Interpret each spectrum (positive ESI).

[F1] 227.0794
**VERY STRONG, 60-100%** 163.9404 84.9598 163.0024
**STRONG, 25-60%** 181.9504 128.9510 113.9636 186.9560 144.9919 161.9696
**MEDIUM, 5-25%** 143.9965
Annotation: Ion formula C11H12N2NaO2+; adduct and structure open. Another ion of the same compound would help confirm this. Some main peaks are unassigned, so the spectrum may be mixed. It comes off at 51 s.

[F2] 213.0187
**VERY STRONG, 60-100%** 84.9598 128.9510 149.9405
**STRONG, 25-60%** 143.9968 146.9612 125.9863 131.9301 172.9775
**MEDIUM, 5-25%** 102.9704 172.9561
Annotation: Likely inorganic or metal-containing ion. It comes off at 54 s.

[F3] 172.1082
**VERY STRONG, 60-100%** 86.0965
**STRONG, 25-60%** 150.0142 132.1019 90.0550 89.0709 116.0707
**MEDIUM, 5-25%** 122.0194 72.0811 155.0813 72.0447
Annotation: Tentative composition C7H14N3O2+. It comes off at 36 s.
Fragment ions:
- 72.0447: C3H6NO+ (loss of C4H8N2O)
- 72.0811: C4H10N+ (loss of C3H4N2O2)
- 86.0965: C5H12N+ (loss of C2H2N2O2)
- 89.0709: C3H9N2O+ (loss of C4H5NO)
- 90.0550: C3H8NO2+ (loss of C4H6N2)
- 116.0707: C5H10NO2+ (loss of C2H4N2)
- 132.1019: C6H14NO2+ (loss of CN2)
- 155.0813: C7H11N2O2+ (loss of NH3)

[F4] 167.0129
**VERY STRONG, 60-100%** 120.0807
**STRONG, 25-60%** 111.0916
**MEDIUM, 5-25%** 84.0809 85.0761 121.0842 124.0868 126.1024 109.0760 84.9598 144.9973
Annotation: No confident formula. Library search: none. It comes off at 36 s.

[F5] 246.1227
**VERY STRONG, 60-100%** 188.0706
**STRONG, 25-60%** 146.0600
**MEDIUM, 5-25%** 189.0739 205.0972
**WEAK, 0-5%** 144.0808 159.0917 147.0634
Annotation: Ion C13H16N3O2+, likely [M+H]+ of C13H15N3O2; structure open. It comes off at 52 s.
Structure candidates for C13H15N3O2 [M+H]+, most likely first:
- C=C(N)NC(Cc1c[nH]c2ccccc12)C(=O)O (in silico) 0.14
- not listed 0.86
Fragment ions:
- 144.0808: C10H10N+ (loss of C3H6N2O2)
- 146.0600: C9H8NO+ (loss of C4H8N2O)
- 188.0706: C11H10NO2+ (loss of C2H6N2)
- 205.0972: C11H13N2O2+ (loss of C2H3N)

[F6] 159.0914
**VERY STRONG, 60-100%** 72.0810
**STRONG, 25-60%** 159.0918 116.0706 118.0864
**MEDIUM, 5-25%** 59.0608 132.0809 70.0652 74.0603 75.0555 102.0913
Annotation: Tentative composition C10H11N2+. It comes off at 52 s.

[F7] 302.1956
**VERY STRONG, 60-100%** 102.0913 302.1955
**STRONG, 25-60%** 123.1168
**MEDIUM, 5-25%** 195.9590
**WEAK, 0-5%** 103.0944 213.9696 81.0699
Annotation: [M+H]+ of C15H27NO5; best candidate, uncertain: CC1(C)CC(OC(=O)CCC(=O)O)CC(C)(C)N1CCO. It comes off at 39 s.
Structure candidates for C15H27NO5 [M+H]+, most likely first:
- CC1(C)CC(OC(=O)CCC(=O)O)CC(C)(C)N1CCO 0.64
- CC1(C)CC(O)CC(C)(C)N1CCOC(=O)CCC(=O)O 0.05
- CCON1C(C)(C)CC(OC(=O)CCC(=O)O)CC1(C)C 0.04
- CC(O)N1C(C)(C)CC(OC(=O)CCC(=O)O)CC1(C)C 0.03
- not listed 0.24
Fragment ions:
- 102.0913: C5H12NO+
- 123.1168: C9H15+ (loss of C6H13NO5)
- 302.1955: C15H28NO5+ (precursor)

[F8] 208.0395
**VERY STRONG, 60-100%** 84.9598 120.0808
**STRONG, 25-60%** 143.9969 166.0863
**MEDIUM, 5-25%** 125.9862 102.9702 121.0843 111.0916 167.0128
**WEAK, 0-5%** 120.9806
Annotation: Likely calcium adduct ion: CaC7H10N3O2+. A better scan would help confirm this. It comes off at 35 s.

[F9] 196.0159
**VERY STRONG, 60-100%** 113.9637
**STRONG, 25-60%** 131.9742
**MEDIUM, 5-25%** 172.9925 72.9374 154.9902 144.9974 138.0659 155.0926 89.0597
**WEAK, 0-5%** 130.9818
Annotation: Likely iron adduct ion: FeC6H10N3O+. It comes off at 59 s.

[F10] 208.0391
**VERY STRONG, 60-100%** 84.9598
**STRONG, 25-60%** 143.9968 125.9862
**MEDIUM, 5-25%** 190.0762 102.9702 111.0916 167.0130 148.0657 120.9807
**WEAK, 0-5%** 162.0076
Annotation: Likely calcium adduct ion: CaC7H10N3O2+. It comes off at 55 s.

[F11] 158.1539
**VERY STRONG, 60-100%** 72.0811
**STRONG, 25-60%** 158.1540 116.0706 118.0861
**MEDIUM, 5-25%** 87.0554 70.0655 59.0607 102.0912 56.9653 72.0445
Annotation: Ion C9H20NO+, likely [M+H]+ of C9H19NO; structure open. It comes off at 50 s.
Fragment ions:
- 70.0655: C4H8N+ (loss of C5H12O)
- 72.0445: C3H6NO+ (loss of C6H14)
- 72.0811: C4H10N+ (loss of C5H10O)
- 102.0912: C5H12NO+ (loss of C4H8)
- 158.1540: C9H20NO+ (precursor)

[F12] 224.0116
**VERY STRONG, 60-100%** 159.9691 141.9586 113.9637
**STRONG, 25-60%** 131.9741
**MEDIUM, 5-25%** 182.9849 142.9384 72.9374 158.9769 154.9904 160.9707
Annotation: Likely inorganic or metal-containing ion. It comes off at 44 s.

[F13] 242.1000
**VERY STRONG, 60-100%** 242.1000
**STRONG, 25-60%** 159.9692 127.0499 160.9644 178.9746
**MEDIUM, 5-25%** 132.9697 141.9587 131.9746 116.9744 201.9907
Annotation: Ion formula C9H17NNaO5+; adduct and structure open. Some main peaks are unassigned, so the spectrum may be mixed. It comes off at 33 s.

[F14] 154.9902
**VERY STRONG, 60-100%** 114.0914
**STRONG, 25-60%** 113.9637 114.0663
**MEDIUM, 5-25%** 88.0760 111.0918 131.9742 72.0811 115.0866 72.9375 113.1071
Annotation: Likely iron adduct ion: FeC4H7N2O+. A better scan would help confirm this. It comes off at 52 s.

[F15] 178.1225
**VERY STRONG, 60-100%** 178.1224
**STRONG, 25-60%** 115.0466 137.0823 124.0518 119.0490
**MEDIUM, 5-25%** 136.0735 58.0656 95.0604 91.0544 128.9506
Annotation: Ion formula C11H16NO+; adduct and structure open. A better scan would help confirm this. It comes off at 60 s.

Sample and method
Species: Rattus norvegicus
Acquired on: Q Exactive
Study design: Rat plasma and urine were profiled by untargeted LC-MS/MS to study gut microbiome metabolites that are cleared by renal organic anion transporters. The runs include plasma and urine samples from rats, blanks, standard mixes, resuspension solvent and wash runs.
Preparation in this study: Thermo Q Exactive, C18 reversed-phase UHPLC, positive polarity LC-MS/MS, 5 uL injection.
This injection: method: C18 RP-UHPLC, Q Exactive, positive mode; material: plasma
